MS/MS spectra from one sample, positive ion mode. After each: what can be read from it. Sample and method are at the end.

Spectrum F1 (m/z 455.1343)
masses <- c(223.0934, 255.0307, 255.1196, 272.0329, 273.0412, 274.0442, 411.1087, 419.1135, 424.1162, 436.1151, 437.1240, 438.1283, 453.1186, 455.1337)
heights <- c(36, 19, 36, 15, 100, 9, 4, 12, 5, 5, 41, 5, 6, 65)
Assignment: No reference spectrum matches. Formula candidates: C20H24N4NaO5S+ (score 0.22, explains 97%). Mass differences fit H2O to 437.1240, 2 H2O to 419.1135. RT = 1.5 min

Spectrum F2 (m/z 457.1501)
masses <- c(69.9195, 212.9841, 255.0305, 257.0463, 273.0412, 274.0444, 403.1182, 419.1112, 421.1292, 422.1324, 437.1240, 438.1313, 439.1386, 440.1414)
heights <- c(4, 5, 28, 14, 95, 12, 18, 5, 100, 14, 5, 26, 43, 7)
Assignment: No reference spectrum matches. No confident formula. Mass differences fit H2O to 439.1386, 2 H2O to 421.1292, 3 H2O to 403.1182. RT = 1.7 min

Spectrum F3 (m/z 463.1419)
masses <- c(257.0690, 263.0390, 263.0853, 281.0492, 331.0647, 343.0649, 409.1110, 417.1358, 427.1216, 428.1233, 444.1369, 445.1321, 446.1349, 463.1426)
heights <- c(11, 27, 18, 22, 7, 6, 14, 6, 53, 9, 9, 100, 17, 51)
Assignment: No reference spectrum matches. No confident formula. Mass differences fit H2O to 445.1321, 2 H2O to 427.1216, 3 H2O to 409.1110. RT = 1.6 min

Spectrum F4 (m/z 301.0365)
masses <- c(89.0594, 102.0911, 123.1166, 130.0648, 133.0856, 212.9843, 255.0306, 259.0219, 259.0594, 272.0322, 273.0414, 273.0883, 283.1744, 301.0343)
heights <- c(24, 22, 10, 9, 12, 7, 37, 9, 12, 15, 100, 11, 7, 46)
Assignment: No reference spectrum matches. Formula candidates: C15H10ClN2O3+ (score 0.42, explains 48%). Mass differences fit CO to 273.0414, CH2O2 to 255.0306. Small ions: 130.0648 C9H8N+, 89.0594 C4H9O2+. Commonly read as 89.0594 (polyethylene glycol unit), though other structures fit. RT = 1.7 min

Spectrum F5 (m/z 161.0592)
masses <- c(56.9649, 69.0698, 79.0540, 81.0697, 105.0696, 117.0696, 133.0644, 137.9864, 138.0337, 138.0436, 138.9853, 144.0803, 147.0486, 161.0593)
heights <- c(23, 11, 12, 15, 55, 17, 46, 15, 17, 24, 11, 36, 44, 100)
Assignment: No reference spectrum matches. No confident formula. Mass differences fit CO to 133.0644, CO2 to 117.0696. Small ions: 117.0696 C9H9+, 105.0696 C8H9+, 81.0697 C6H9+, 79.0540 C6H7+. RT = 1.5 min

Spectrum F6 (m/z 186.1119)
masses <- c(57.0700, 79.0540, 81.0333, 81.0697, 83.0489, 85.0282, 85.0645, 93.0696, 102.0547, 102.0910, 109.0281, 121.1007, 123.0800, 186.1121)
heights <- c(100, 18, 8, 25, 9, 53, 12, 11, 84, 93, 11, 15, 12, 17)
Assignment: Likely formula C9H15NO3 ([M+H]+, ion C9H16NO3+). RT = 1.6 min.
Structure candidates for C9H15NO3 [M+H]+, most likely first: CC(=O)CC(=O)NC(=O)CC(C)C (in silico), p=0.07 | 2-methyl-N-(3-oxobutanoyl)butanamide, CCC(C)C(=O)NC(=O)CC(C)=O, p=0.06 | N-(3-oxobutanoyl)pentanamide, CCCCC(=O)NC(=O)CC(C)=O, p=0.04 | something else, p=0.83
Peak assignments: m/z 57.0700 C4H9+ | m/z 79.0540 C6H7+ | m/z 81.0333 C5H5O+ | m/z 81.0697 C6H9+ | m/z 83.0489 C5H7O+ | m/z 85.0282 C4H5O2+ | m/z 85.0645 C5H9O+ | m/z 93.0696 C7H9+ (loss of C2H7NO3) | m/z 102.0547 C4H8NO2+ (loss of C5H8O) | m/z 102.0910 C5H12NO+ (loss of C4H4O2) | m/z 109.0281 C6H5O2+ (loss of C3H11NO) | m/z 123.0800 C8H11O+ (loss of CH5NO2) | m/z 186.1121 C9H16NO3+ precursor

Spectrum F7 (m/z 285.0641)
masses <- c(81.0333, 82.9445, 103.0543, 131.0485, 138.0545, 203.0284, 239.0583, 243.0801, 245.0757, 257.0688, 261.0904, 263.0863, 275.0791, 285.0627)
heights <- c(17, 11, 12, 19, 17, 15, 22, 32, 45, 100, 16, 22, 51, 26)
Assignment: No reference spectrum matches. No confident formula. Mass differences fit CO to 257.0688, CH2O2 to 239.0583. Small ions: 138.0545 C7H8NO2+, 103.0543 C8H7+, 81.0333 C5H5O+. RT = 1.6 min

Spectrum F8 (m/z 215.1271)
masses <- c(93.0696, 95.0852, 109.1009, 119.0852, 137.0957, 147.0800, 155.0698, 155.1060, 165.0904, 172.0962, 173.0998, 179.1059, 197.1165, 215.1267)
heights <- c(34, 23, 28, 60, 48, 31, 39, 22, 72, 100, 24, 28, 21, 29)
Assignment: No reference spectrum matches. No confident formula. Mass differences fit H2O to 197.1165, 2 H2O to 179.1059, C2H4O2 to 155.1060. Small ions: 172.0962 C8H14NO3+, 155.1060 C9H15O2+, 155.0698 C8H11O3+, 137.0957 C9H13O+, 109.1009 C8H13+, 95.0852 C7H11+, 93.0696 C7H9+. RT = 1.5 min

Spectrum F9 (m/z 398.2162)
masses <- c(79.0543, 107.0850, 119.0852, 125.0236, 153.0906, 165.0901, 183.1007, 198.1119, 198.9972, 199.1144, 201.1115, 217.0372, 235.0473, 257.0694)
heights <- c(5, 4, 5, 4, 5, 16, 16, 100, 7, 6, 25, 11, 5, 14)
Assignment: Best ion formula, uncertain: C20H32NO7+. RT = 1.6 min.
Peak assignments: m/z 79.0543 C6H7+ | m/z 119.0852 C9H11+ | m/z 153.0906 C9H13O2+ | m/z 165.0901 C10H13O2+ | m/z 183.1007 C10H15O3+ | m/z 198.1119 C10H16NO3+ | m/z 201.1115 C10H17O4+ | m/z 217.0372 C11H7NO4+•

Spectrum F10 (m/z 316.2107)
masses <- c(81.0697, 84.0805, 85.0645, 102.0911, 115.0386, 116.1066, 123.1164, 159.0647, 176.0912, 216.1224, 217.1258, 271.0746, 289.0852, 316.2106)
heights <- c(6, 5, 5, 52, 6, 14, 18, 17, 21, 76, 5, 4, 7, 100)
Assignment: Tentatively COC(=O)CCC(=O)OCCN1C(C)(C)CC(O)CC1(C)C (C16H29NO5, [M+H]+). RT = 1.6 min.
Structure candidates for C16H29NO5 [M+H]+, most likely first: COC(=O)CCC(=O)OCCN1C(C)(C)CC(O)CC1(C)C, p=0.62 | C=C(CC(=O)OC)OOCCN1C(C)(C)CC(O)CC1(C)C, p=0.06 | COC(=O)CCC(=O)OCCN1C(C)(C)CCC(O)C1(C)C, p=0.03 | something else, p=0.29
Peak assignments: m/z 81.0697 C6H9+ | m/z 84.0805 C5H10N+ | m/z 85.0645 C5H9O+ | m/z 102.0911 C5H12NO+ | m/z 115.0386 C5H7O3+ | m/z 116.1066 C6H14NO+ | m/z 123.1164 C9H15+ | m/z 159.0647 C7H11O4+ | m/z 176.0912 C7H14NO4+ | m/z 216.1224 C10H18NO4+ | m/z 316.2106 C16H30NO5+ precursor

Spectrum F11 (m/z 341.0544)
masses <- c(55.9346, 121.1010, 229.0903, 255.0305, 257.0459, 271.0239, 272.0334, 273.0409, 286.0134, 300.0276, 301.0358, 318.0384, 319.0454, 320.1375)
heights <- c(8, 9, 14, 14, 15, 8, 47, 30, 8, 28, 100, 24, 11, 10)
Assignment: Likely iron adduct ion: FeC13H19NO6+. RT = 1.5 min

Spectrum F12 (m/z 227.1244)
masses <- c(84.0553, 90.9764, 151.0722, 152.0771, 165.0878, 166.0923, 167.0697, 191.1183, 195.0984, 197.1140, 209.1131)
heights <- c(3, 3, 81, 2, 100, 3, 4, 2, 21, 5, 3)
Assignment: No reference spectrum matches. No confident formula. Mass differences fit CH4O to 195.0984. RT = 1.5 min

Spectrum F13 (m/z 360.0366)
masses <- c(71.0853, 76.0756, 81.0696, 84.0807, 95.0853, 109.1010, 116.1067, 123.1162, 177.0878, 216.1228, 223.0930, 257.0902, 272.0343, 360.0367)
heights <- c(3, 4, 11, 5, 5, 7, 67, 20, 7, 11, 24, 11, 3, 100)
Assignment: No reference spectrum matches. No confident formula. Small ions: 123.1162 C9H15+, 116.1067 C6H14NO+, 109.1010 C8H13+, 95.0853 C7H11+, 84.0807 C5H10N+, 81.0696 C6H9+, 76.0756 C3H10NO+, 71.0853 C5H11+. RT = 1.7 min

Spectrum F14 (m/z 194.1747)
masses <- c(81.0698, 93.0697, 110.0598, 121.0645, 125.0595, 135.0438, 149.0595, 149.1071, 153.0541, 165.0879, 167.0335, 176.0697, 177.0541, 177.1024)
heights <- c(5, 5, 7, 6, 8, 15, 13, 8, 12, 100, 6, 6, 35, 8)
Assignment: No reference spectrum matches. No confident formula. RT = 1.7 min

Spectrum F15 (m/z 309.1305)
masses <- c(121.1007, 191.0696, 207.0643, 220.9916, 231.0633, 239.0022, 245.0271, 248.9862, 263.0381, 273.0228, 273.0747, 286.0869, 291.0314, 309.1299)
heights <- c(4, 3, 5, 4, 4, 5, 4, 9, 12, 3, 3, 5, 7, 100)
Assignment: Best ion formula, uncertain: C14H22NaO6+. Another ion of the same compound would help confirm this. RT = 1.7 min

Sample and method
Organism: Alternaria
Mass spectrometer: Q Exactive
Method: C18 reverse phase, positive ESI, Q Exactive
Time: 3 weeks
Extract: ethyl acetate
Material: fungal culture extract
Study: Chemical and Genetic Fungal Diversity
Tags: LCMS, ALTERNARIA
